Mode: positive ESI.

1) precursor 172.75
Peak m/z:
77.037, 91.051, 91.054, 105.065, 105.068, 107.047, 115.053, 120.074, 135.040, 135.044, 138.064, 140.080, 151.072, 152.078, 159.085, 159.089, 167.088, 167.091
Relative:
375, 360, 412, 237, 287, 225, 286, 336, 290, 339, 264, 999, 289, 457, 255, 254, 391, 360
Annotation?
No confident formula. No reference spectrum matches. Retention time: 13.7 min.

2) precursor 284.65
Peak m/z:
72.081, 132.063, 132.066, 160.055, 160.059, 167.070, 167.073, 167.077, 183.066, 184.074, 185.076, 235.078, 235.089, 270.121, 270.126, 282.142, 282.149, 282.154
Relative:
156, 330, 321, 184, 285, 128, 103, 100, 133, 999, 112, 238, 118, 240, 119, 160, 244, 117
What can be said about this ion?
Fragments with one fitting formula: 72.081 C4H10N+. No confident formula. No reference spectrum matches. Retention time: 13.7 min.

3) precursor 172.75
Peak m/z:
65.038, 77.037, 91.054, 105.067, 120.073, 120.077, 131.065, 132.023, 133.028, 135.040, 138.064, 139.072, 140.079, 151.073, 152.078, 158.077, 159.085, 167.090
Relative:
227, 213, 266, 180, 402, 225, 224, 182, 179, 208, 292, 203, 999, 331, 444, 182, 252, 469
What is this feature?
No confident formula. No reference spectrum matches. Retention time: 13.7 min.

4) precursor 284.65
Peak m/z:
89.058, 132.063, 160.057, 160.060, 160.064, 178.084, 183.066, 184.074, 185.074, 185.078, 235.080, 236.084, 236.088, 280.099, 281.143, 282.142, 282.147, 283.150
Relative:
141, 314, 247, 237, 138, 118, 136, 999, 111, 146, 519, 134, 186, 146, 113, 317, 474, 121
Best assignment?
No confident formula. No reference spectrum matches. Retention time: 13.7 min.

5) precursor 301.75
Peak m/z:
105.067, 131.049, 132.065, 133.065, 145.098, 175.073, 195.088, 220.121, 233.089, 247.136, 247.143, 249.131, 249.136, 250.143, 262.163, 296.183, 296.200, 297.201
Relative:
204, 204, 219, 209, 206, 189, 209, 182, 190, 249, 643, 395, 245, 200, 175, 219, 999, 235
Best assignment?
No confident formula. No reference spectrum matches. Retention time: 13.7 min.

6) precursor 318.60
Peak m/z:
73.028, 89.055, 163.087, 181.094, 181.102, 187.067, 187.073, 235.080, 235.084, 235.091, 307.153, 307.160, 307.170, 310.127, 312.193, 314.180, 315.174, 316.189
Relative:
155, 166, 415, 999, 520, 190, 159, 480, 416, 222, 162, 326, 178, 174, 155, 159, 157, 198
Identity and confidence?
Fragments with one fitting formula: 73.028 C3H5O2+. No confident formula. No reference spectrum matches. Retention time: 13.7 min.

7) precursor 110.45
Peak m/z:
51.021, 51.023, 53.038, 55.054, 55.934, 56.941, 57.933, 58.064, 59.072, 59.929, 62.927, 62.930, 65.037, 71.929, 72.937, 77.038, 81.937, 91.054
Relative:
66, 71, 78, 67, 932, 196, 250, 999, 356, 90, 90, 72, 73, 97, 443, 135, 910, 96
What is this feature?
No confident formula. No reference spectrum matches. Retention time: 13.7 min.

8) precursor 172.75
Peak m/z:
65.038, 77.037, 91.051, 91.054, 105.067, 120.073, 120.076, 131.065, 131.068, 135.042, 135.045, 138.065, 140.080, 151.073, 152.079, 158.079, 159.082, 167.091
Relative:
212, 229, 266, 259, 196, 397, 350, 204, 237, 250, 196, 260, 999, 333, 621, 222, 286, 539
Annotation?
No confident formula. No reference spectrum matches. Retention time: 13.6 min.

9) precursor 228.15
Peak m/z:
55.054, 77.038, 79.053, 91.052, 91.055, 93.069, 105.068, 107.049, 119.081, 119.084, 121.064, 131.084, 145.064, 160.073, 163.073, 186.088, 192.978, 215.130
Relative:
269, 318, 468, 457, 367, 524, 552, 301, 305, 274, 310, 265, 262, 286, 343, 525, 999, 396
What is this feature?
Fragments with one fitting formula: 77.038 C6H5+, 55.054 C4H7+. No confident formula. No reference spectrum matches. Retention time: 13.7 min.

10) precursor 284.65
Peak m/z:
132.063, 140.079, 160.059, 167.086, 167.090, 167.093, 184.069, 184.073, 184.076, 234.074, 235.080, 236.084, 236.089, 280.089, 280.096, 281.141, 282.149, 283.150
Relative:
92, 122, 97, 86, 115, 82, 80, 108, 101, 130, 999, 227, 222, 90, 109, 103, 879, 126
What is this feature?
No confident formula. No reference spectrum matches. Retention time: 13.7 min.

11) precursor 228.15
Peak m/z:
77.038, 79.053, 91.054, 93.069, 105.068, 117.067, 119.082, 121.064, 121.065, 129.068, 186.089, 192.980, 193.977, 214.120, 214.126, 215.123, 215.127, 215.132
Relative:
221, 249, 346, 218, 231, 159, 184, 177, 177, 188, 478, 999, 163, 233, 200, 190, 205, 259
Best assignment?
Fragments with one fitting formula: 77.038 C6H5+. No confident formula. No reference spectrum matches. Retention time: 13.6 min.

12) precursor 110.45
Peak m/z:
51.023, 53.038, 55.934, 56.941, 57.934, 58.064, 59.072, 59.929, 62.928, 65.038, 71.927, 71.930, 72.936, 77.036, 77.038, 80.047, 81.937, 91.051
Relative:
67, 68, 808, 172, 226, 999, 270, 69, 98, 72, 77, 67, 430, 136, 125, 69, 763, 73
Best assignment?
No confident formula. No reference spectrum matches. Retention time: 13.7 min.

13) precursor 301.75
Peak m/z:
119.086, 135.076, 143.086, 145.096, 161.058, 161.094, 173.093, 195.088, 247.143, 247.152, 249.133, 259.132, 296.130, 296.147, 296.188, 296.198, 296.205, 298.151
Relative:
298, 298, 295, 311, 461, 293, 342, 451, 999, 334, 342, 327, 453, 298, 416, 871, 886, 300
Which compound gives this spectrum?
No confident formula. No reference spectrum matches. Retention time: 13.7 min.

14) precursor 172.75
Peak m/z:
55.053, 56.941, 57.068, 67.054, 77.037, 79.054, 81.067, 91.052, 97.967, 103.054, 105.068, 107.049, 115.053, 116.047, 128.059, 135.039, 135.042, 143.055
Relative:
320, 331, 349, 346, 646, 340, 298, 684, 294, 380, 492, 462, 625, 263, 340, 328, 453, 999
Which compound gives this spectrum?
No confident formula. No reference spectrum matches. Retention time: 13.7 min.

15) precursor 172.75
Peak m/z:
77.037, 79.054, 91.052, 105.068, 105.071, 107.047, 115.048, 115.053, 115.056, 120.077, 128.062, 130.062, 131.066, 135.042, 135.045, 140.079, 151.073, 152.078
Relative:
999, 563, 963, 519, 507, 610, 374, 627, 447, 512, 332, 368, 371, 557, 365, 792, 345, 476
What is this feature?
No confident formula. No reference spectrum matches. Retention time: 13.7 min.

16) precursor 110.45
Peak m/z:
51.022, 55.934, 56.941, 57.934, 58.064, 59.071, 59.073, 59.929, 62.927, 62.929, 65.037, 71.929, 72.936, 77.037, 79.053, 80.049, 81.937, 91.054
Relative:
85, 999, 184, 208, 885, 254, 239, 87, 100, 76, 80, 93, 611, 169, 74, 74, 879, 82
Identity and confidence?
No confident formula. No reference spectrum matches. Retention time: 13.7 min.

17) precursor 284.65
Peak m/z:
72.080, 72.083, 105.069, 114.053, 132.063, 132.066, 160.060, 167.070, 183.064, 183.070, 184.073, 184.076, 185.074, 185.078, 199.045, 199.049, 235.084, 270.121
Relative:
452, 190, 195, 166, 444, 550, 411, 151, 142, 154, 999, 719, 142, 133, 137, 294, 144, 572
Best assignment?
No confident formula. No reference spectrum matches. Retention time: 13.7 min.

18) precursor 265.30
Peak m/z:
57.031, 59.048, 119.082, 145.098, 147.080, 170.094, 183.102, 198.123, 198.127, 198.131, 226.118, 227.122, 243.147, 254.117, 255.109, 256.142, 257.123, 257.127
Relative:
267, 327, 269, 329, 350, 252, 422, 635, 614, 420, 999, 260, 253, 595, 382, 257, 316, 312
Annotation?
No confident formula. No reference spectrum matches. Retention time: 13.6 min.

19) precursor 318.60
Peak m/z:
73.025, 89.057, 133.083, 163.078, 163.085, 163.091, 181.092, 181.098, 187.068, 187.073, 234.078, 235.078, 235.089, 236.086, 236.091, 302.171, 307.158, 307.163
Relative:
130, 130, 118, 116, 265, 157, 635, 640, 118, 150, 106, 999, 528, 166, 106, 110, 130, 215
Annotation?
No confident formula. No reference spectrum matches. Retention time: 13.7 min.

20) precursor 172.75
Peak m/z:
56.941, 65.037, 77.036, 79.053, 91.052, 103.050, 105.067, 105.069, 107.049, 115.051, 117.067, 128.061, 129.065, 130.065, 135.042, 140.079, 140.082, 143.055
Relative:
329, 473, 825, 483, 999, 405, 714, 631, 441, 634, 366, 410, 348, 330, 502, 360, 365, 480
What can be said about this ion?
No confident formula. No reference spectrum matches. Retention time: 13.7 min.

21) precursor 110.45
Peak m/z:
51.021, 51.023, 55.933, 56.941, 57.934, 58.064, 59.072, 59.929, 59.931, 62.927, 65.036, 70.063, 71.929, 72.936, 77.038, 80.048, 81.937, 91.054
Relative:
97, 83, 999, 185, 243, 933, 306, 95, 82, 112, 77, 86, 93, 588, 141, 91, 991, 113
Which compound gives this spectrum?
No confident formula. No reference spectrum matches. Retention time: 13.7 min.

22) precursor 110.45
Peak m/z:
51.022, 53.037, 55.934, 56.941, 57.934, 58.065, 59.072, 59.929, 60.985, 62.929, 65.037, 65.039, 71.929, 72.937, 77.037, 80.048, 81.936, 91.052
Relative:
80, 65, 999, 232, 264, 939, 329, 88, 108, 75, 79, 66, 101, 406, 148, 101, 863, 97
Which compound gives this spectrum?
No confident formula. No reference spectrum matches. Retention time: 13.6 min.

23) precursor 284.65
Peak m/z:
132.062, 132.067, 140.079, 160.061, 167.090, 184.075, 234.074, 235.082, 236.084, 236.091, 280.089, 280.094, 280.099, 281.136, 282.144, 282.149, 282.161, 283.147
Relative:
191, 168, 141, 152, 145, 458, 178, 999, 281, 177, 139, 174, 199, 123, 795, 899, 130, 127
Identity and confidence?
No confident formula. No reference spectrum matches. Retention time: 13.7 min.

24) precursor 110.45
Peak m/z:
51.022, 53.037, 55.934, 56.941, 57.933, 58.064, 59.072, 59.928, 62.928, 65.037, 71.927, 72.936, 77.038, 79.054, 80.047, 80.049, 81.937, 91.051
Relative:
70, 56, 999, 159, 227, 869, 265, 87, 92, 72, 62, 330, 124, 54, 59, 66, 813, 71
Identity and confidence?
No confident formula. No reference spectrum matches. Retention time: 13.7 min.

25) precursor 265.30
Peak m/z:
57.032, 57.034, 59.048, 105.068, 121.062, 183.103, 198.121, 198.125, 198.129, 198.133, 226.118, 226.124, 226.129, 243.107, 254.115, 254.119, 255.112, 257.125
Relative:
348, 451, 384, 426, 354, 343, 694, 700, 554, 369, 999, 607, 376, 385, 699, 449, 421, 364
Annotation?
No confident formula. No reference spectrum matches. Retention time: 13.7 min.

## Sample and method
Organism listed for the study: Water
Study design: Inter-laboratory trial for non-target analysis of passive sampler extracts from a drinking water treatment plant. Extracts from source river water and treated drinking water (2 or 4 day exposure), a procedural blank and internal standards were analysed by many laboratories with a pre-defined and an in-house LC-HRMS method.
Method: in-house method, reversed-phase LC-HRMS
Material: river water passive sampler extract
